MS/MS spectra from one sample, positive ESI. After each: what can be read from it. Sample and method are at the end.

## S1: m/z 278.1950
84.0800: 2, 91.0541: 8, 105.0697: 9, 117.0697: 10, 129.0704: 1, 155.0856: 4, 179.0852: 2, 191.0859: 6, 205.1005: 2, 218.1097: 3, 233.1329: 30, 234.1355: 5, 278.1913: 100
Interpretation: Low-mass fragments fit 84.0800 C5H10N+. Tentative formulas, best first: C17H28NS+, score 0.18. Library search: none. RT = 31 s

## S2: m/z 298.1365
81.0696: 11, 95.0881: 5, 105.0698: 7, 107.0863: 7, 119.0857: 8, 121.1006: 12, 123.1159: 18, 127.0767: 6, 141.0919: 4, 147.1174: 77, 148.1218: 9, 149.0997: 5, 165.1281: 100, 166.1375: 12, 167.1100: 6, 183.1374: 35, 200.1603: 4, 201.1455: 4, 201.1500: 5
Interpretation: Low-mass fragments fit 127.0767 C7H11O2+, 107.0863 C8H11+. No confident formula. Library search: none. RT = 32 s

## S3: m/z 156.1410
72.0806: 100 <C4H10N+ (C5H8O lost)>, 85.0627: 6, 140.1439: 4
Interpretation: C9H18NO+; most likely C9H17NO as [M+H]+. No structure assigned. RT = 34 s

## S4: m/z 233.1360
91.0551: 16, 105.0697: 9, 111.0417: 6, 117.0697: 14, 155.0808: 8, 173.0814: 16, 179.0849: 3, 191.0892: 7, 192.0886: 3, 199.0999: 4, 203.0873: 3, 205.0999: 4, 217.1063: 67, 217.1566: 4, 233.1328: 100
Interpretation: Tentative formulas, best first: C15H21S+, score 0.41; C11H21O5+, score 0.19. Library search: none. RT = 35 s

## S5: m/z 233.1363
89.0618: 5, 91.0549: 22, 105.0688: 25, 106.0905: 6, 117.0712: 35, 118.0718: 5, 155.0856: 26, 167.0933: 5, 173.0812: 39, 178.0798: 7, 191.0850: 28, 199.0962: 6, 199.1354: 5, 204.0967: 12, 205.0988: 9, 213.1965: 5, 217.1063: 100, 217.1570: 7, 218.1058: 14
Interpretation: Tentative formulas, best first: C11H21O5+, score 0.26. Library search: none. RT = 36 s

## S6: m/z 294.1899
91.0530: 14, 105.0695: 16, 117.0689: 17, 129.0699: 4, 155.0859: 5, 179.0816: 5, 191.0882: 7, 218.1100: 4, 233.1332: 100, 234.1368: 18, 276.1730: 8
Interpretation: Tentative formulas, best first: C17H28NOS+, score 0.71. The first would be C17H27NOS as [M+H]+. Assuming C17H28NOS+: assigned ions: 233.1332 C15H21S+, 191.0882 C12H15S+, 155.0859 C12H11+, 129.0699 C10H9+, 117.0689 C9H9+, 105.0695 C8H9+, 91.0530 C7H7+. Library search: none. RT = 38 s

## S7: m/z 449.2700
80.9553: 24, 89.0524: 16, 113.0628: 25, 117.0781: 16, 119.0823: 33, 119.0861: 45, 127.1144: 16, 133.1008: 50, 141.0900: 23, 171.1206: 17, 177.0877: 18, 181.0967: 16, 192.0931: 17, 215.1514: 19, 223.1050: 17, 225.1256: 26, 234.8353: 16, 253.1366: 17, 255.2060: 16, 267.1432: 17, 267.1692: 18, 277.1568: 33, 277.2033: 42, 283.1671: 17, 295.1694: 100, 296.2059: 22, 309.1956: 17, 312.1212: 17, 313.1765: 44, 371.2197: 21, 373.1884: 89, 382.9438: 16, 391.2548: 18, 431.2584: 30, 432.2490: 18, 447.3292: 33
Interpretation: Neutral losses: H2O to 431.2584, C6H6 to 371.2197. No confident formula. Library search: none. RT = 53 s

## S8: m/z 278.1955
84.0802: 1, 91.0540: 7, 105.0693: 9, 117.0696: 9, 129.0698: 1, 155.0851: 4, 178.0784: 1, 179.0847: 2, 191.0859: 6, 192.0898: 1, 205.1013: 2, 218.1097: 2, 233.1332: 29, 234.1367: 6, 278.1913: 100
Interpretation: Low-mass fragments fit 84.0802 C5H10N+. Tentative formulas, best first: C17H28NS+, score 0.15. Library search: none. RT = 53 s

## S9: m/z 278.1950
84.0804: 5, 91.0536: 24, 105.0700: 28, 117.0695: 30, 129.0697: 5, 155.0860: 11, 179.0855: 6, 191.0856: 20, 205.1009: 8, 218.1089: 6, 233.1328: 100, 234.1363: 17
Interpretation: Tentative formulas, best first: C17H28NS+, score 0.15. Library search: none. RT = 54 s

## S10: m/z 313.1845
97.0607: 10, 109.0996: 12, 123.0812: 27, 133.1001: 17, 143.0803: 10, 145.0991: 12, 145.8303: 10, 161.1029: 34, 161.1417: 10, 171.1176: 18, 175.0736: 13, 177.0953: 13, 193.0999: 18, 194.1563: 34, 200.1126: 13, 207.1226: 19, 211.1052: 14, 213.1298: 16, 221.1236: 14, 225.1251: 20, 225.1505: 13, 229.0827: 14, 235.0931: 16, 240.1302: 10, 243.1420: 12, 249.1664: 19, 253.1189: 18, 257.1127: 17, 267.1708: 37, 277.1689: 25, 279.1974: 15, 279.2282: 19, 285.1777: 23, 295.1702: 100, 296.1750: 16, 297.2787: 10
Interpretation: Neutral losses: H2S to 279.1974, CH2O2 + H2O to 249.1664. No confident formula. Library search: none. RT = 65 s

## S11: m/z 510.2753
135.0796: 4 <C9H11O+>, 149.0965: 4 <C10H13O+>, 161.0960: 4 <C11H13O+>, 187.1116: 14 <C13H15O+>, 225.1276: 4 <C16H17O+>, 229.1230: 7 <C15H17O2+>, 229.1596: 15 <C16H21O+>, 257.1898: 5 <C18H25O+>, 265.1584: 9 <C19H21O+>, 267.1736: 14 <C19H23O+>, 275.1426: 5 <C20H19O+>, 283.1692: 9 <C19H23O2+>, 285.1838: 13 <C19H25O2+>, 293.1525: 24, 294.1567: 8, 295.1692: 10, 311.1636: 58, 312.1660: 23, 313.1785: 23, 314.1841: 6, 329.1730: 5 <C20H25O4+>, 331.1895: 7 <C20H27O4+>, 353.1746: 7, 355.1907: 4, 371.1827: 10, 373.1991: 10 <C22H29O5+>, 433.2197: 100 <C24H33O7+ (C2H7NO2 lost)>, 433.2750: 4, 434.2242: 33, 435.2273: 5
Interpretation: Best ion formula, uncertain: C26H40NO9+. This scan alone may not settle the call. RT = 72 s

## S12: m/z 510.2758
149.0960: 4 <C10H13O+>, 187.1118: 12 <C13H15O+>, 201.1280: 4 <C14H17O+>, 225.1262: 5 <C16H17O+>, 229.1228: 5 <C15H17O2+>, 229.1588: 19 <C16H21O+>, 257.1560: 4 <C17H21O2+>, 265.1574: 8 <C19H21O+>, 267.1738: 12 <C19H23O+>, 275.1426: 4 <C20H19O+>, 283.1696: 6 <C19H23O2+>, 285.1833: 13 <C19H25O2+>, 293.1529: 20, 294.1573: 7, 295.1691: 11, 311.1629: 50, 312.1677: 19, 313.1769: 22, 314.1804: 6, 331.1901: 9 <C20H27O4+>, 353.1730: 6, 371.1841: 7, 373.1992: 11 <C22H29O5+>, 433.2210: 100 <C24H33O7+ (C2H7NO2 lost)>, 434.2236: 27, 435.2243: 5
Interpretation: C26H40NO9+; most likely C26H36O9 as [M+NH4]+. No structure assigned. This scan alone may not settle the call. RT = 73 s

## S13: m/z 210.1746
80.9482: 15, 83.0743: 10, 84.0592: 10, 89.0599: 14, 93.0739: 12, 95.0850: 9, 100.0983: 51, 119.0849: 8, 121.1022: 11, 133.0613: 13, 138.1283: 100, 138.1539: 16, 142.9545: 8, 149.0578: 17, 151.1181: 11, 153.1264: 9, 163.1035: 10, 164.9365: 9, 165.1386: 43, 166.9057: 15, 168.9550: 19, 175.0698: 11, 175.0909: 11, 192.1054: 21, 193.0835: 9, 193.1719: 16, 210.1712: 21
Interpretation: Low-mass fragments fit 138.1283 C9H16N+. No confident formula. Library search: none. RT = 75 s

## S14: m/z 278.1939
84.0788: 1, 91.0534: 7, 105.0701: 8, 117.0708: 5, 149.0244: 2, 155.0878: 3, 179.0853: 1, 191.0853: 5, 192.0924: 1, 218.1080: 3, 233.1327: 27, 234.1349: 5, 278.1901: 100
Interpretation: Tentative formulas, best first: C17H28NS+, score 0.36. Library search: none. RT = 86 s

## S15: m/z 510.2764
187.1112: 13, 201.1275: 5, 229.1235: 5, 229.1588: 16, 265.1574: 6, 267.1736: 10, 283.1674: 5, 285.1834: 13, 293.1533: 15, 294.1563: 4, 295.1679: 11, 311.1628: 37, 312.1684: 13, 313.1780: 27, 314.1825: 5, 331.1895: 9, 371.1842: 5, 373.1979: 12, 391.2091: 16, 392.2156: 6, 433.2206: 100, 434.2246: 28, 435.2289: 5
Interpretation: Tentative formulas, best first: C30H41NO4P+, score 0.70. The first would be C30H40NO4P as [M+H]+. Assuming C30H41NO4P+: fragments: 391.2091 C29H27O+, 373.1979 C29H25+, 229.1588 C16H21O+, 201.1275 C14H17O+, 187.1112 C13H15O+. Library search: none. RT = 89 s

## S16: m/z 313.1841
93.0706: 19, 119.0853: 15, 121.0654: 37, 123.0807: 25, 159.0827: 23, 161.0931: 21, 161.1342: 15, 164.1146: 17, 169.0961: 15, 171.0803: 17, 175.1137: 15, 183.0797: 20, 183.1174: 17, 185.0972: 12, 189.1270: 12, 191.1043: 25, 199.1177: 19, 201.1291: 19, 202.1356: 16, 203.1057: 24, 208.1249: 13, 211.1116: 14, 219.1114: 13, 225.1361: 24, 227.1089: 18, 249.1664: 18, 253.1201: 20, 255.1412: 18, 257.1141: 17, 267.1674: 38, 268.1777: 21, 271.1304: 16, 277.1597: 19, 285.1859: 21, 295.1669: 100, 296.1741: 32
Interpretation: Neutral losses: CH2O2 + H2O to 249.1664. Low-mass fragments fit 93.0706 C7H9+. No confident formula. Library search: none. RT = 96 s

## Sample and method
Organism or sample type: Euphorbia abdelkuri
Instrument: Maxis II q-TOF
Preparation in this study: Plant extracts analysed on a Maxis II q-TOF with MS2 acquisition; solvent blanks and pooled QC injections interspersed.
Project: Various plant parts
